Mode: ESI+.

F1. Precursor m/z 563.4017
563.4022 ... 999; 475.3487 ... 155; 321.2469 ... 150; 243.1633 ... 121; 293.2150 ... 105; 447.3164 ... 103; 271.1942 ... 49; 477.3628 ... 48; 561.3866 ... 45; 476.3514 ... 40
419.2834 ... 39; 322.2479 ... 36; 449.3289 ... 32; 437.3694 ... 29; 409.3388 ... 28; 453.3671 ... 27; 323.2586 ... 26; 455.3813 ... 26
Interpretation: Formula: undetermined. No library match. RT = 9.9 min

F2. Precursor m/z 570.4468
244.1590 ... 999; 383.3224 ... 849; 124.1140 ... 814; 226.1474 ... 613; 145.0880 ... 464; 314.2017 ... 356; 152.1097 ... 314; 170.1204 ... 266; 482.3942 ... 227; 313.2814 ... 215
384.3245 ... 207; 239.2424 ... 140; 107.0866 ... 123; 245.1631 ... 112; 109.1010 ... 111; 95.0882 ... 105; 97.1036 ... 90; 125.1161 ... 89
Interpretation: Small ions: 109.1010 C8H13+, 107.0866 C8H11+. Formula: undetermined. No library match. RT = 10.2 min

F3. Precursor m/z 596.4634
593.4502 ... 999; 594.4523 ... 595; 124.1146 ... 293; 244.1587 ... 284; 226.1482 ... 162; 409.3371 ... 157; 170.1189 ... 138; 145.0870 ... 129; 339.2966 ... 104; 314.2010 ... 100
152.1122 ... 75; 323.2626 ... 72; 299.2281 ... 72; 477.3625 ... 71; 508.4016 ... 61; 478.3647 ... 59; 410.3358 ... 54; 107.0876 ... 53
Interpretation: Small ions: 170.1189 C9H16NO2+, 145.0870 C7H13O3+. Formula: undetermined. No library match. RT = 10.2 min

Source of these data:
Source given for the study: food metagenome
Instrument: maXis
This injection: method: C18 reverse phase UHPLC, ESI positive, Bruker maXis impact HD; material: Custard; setting: solid material, frozen; extract: ethanol-water (19:1); food category: food_source_complex
Title: GFOP - Food - Beverage - Data set 1
Tags: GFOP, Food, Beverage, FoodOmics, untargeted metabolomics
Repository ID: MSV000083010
